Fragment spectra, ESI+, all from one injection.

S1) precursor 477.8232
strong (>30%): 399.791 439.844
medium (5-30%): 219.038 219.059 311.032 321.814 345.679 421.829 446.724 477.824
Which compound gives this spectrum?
Reads as inorganic or metal-containing ion. Elutes at 0.7 min.

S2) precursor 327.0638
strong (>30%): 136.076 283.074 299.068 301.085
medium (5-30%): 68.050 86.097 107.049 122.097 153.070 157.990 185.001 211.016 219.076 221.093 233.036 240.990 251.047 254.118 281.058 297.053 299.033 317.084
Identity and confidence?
Losses from the precursor: CO2 to 283.074, CH2O2 to 281.058. Small ions: 136.076 C8H10NO+, 122.097 C8H12N+, 107.049 C7H7O+, 86.097 C5H12N+, 68.050 C4H6N+. No confident formula. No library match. Elutes at 1.2 min.

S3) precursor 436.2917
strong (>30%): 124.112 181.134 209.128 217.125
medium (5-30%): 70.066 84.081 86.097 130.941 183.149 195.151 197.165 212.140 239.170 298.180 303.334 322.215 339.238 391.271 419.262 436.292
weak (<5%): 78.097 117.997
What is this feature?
Ion formula probably C22H38N5O4+. Elutes at 1.4 min.

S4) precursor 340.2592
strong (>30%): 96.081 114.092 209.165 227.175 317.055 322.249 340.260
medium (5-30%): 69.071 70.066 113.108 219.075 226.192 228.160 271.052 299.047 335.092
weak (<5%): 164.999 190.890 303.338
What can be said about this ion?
Losses from the precursor: H2O to 322.249. Ion formula probably C18H34N3O3+. Elutes at 1.4 min.

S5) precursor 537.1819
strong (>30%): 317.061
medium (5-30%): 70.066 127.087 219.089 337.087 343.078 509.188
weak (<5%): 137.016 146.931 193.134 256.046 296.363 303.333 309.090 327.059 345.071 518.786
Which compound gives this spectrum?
Losses from the precursor: CO to 509.188. Small ions: 127.087 C6H11N2O+, 70.066 C4H8N+. No confident formula. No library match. Elutes at 1.4 min.

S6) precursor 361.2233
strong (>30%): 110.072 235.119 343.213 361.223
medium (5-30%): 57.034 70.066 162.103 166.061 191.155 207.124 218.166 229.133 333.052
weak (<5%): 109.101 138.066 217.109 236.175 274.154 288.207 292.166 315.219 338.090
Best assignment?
Losses from the precursor: H2O to 343.213. Small ions: 166.061 C7H8N3O2+, 162.103 C9H12N3+, 110.072 C5H8N3+, 70.066 C4H8N+. No confident formula. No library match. Elutes at 1.5 min.

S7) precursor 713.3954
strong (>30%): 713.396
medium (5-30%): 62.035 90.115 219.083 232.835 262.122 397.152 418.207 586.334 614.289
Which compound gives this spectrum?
No confident formula. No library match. Elutes at 1.5 min.

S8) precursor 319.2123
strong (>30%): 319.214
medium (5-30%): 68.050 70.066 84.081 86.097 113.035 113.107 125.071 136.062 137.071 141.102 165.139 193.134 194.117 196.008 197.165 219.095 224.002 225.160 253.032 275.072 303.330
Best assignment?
Small ions: 165.139 C10H17N2+, 137.071 C7H9N2O+, 86.097 C5H12N+, 84.081 C5H10N+, 70.066 C4H8N+. No confident formula. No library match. Elutes at 1.5 min.

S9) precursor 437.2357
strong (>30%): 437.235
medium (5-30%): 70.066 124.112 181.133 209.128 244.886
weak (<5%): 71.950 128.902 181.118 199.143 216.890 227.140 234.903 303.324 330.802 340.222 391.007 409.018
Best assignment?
Small ions: 124.112 C8H14N+, 70.066 C4H8N+. No confident formula. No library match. Elutes at 1.5 min.

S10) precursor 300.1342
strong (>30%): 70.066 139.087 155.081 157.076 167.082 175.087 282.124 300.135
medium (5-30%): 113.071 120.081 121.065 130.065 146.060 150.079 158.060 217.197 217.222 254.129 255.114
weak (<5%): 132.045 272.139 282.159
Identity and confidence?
Losses from the precursor: H2O to 282.124, CH2O2 to 254.129. [M+H]+ of C16H17N3O3; a weak lead is O=C1C2CC3(O)c4ccccc4NC3N2C(=O)C2CCCN12 or something close to it. Class: Indoles and derivatives. Elutes at 1.5 min.
Candidates for C16H17N3O3 [M+H]+, with the chance of each: O=C1C2CC3(O)c4ccccc4NC3N2C(=O)C2CCCN12 0.53; something else 0.47

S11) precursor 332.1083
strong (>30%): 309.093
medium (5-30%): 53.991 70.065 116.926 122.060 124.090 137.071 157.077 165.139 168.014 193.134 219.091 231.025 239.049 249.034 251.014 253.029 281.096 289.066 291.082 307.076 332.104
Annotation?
Small ions: 157.077 C10H9N2+, 137.071 C7H9N2O+, 122.060 C7H8NO+, 70.065 C4H8N+. No confident formula. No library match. Elutes at 1.6 min.

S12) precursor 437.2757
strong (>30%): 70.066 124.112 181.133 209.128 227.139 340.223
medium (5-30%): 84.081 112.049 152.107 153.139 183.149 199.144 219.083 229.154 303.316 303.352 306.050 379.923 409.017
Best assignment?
Small ions: 153.139 C9H17N2+, 124.112 C8H14N+, 84.081 C5H10N+, 70.066 C4H8N+. No confident formula. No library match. Elutes at 1.6 min.

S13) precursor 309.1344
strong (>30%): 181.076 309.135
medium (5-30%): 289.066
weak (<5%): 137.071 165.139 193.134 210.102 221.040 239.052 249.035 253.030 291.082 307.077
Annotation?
Tentative formulas, best first: C17H17N4O2+ (score 0.71, explains 45%). Top candidate: [M+H]+ of C17H16N4O2. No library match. Elutes at 1.6 min.

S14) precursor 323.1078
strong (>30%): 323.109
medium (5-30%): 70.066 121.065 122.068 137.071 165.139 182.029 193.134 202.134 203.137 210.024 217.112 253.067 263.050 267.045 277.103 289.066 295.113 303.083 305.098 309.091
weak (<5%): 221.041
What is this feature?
Losses from the precursor: H2O to 305.098, CO to 295.113, CH2O2 to 277.103. Small ions: 165.139 C10H17N2+, 137.071 C7H9N2O+, 121.065 C8H9O+, 70.066 C4H8N+. No confident formula. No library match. Elutes at 1.6 min.

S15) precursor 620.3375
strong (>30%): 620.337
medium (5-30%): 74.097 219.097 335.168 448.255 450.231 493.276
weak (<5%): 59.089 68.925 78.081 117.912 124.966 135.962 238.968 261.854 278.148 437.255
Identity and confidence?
Ion C27H47N7NaO8+, likely [M+Na]+ of C27H47N7O8; structure open. This ion alone may not settle the call. Elutes at 1.6 min.

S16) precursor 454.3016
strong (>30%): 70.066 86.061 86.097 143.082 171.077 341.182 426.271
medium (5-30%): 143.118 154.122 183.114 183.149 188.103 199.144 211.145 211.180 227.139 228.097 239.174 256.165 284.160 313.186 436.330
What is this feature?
Losses from the precursor: C2H4 to 426.271. Small ions: 171.077 C7H11N2O3+, 143.082 C6H11N2O2+, 86.097 C5H12N+, 86.061 C4H8NO+, 70.066 C4H8N+. No confident formula. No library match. Elutes at 1.7 min.

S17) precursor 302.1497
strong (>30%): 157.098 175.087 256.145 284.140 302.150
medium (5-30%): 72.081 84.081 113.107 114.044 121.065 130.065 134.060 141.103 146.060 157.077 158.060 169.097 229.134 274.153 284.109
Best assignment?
Losses from the precursor: H2O to 284.140, CH2O2 to 256.145. [M+H]+ of C16H19N3O3; a weak lead is CC(C)C1NC(=O)C2CC3(O)c4ccccc4NC3N2C1=O or something close to it. Elutes at 1.7 min.
Candidates for C16H19N3O3 [M+H]+, with the chance of each: CC(C)C1NC(=O)C2CC3(O)c4ccccc4NC3N2C1=O 0.59; something else 0.41

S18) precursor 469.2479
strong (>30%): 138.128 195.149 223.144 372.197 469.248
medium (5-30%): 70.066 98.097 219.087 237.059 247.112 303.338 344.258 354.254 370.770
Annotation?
Small ions: 138.128 C9H16N+, 98.097 C6H12N+, 70.066 C4H8N+. No confident formula. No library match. Elutes at 1.7 min.

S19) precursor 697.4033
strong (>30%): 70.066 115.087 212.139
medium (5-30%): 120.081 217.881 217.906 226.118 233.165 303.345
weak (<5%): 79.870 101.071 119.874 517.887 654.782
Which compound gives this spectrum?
Small ions: 120.081 C8H10N+, 115.087 C5H11N2O+, 70.066 C4H8N+. Tentative formulas, best first: C37H58N2NaO9+ (score 0.12, explains 64%). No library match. Elutes at 1.7 min.

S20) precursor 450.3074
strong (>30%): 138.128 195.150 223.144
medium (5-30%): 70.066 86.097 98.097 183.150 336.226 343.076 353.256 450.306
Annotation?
Small ions: 138.128 C9H16N+, 98.097 C6H12N+, 86.097 C5H12N+, 70.066 C4H8N+. No confident formula. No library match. Elutes at 1.7 min.

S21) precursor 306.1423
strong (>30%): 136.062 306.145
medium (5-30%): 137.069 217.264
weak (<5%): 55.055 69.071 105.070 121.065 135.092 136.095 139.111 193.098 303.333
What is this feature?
Small ions: 136.062 C5H6N5+, 135.092 C8H11N2+. No confident formula. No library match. Elutes at 1.8 min.

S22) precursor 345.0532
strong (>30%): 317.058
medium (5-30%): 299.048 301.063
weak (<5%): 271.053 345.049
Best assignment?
Losses from the precursor: CO to 317.058, CO2 to 301.063, CH2O2 to 299.048. No confident formula. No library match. Elutes at 1.8 min.

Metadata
Source: Staphylococcus
Instrument: Q Exactive HF
Preparation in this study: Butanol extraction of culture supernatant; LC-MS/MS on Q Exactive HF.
Sample: medium: BHI
Study: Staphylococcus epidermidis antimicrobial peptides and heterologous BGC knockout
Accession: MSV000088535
